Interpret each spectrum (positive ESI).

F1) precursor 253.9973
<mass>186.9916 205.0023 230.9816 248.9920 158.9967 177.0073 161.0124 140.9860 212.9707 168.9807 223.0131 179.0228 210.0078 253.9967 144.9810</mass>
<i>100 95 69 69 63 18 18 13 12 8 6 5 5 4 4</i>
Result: Reads as metal adduct ion. Retention time: 15.7 min.

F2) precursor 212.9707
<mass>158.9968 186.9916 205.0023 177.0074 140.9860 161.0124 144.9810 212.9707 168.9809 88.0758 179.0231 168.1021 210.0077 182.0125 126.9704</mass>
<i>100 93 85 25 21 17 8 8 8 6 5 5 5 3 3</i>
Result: Reads as metal adduct ion. Retention time: 15.7 min.

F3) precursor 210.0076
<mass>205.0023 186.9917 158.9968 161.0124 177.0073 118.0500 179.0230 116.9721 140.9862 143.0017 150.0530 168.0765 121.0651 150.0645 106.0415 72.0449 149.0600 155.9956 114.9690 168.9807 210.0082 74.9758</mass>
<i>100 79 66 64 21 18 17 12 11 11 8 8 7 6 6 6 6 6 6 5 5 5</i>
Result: Reads as metal adduct ion. Retention time: 15.7 min.

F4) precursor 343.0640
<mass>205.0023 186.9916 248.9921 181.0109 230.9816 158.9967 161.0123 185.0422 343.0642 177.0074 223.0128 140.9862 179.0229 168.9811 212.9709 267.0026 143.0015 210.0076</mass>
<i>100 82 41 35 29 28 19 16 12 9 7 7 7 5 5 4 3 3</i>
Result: Precursor loses C6H10O5 to 181.0109. Retention time: 15.8 min.

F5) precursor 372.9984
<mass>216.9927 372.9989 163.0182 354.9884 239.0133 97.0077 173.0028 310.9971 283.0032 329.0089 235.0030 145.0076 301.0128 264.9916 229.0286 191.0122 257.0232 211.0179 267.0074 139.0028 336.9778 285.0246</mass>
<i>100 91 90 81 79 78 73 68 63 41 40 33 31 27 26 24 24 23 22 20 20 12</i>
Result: Reads as metal adduct ion. Retention time: 15.8 min.

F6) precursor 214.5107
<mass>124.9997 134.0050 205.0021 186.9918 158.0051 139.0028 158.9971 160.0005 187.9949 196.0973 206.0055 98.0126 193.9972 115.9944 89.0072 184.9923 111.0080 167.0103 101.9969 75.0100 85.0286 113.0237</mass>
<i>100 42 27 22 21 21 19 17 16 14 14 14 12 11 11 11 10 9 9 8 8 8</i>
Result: Not annotated. Retention time: 15.8 min.

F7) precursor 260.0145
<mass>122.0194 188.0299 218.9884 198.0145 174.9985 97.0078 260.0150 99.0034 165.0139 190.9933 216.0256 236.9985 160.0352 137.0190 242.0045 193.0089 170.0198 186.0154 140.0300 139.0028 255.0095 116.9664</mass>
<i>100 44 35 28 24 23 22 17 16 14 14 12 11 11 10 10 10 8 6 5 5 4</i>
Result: Tentative formulas, best first: C7H6N3O8+ (score 0.40, explains 82%); C10H11ClNO3S+ (score 0.11, explains 71%); C9H11NO4PS+ (score 0.10, explains 90%). Precursor loses H2O to 242.0045, CO2 to 216.0256. Retention time: 15.8 min.

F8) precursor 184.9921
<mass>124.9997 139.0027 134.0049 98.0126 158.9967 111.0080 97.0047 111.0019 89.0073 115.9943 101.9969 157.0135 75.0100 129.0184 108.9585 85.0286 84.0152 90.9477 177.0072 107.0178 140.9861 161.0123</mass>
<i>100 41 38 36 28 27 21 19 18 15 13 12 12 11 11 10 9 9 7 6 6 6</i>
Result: By mass alone: 111.0080 C5H3O3+. Retention time: 15.9 min.

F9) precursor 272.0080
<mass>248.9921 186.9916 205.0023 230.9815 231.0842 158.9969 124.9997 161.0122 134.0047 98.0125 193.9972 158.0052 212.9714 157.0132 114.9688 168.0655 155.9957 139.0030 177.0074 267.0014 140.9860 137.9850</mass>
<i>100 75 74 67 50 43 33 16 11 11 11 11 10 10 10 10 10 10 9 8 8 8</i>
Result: Reads as metal adduct ion. Retention time: 16.0 min.

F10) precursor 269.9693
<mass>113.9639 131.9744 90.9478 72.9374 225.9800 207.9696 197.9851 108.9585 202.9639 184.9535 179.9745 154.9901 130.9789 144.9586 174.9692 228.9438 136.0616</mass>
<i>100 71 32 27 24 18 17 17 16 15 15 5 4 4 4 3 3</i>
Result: Reads as inorganic or metal-containing ion. Retention time: 16.0 min.

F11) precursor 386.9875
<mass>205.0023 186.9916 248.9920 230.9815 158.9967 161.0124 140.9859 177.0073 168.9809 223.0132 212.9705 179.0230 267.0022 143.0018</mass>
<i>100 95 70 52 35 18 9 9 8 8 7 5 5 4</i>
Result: Reads as metal adduct ion. Retention time: 16.0 min.

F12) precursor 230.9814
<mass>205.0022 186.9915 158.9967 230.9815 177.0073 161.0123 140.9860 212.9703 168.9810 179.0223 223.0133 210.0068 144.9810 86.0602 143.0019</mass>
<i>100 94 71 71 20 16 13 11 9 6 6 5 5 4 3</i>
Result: Reads as metal adduct ion. Retention time: 16.0 min.

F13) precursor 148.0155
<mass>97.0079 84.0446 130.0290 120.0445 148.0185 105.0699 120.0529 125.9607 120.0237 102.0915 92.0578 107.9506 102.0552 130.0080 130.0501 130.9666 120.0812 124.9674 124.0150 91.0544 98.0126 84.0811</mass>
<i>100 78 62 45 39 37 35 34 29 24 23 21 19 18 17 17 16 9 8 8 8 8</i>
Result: By mass alone: 84.0446 C4H6NO+. Possible markers: 84.0446 (glutamate or glutamine fragment). Retention time: 16.0 min.

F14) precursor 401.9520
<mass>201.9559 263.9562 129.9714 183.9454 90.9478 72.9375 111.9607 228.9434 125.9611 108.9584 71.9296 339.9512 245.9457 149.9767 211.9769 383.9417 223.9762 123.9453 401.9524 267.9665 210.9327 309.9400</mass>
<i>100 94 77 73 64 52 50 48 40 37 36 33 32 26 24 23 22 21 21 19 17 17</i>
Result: Reads as inorganic or metal-containing ion. Retention time: 16.0 min.

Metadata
Species named by the depositors: Solanum lycopersicum
Instrument: Q Exactive
Preparation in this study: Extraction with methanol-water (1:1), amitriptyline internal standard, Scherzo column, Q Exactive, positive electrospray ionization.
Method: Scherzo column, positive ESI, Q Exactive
Extract: methanol-water (1:1)
Material: soil
Data set: Tomato Endophyte Positive Mode
Keywords: Tomato, Endophyte
Repository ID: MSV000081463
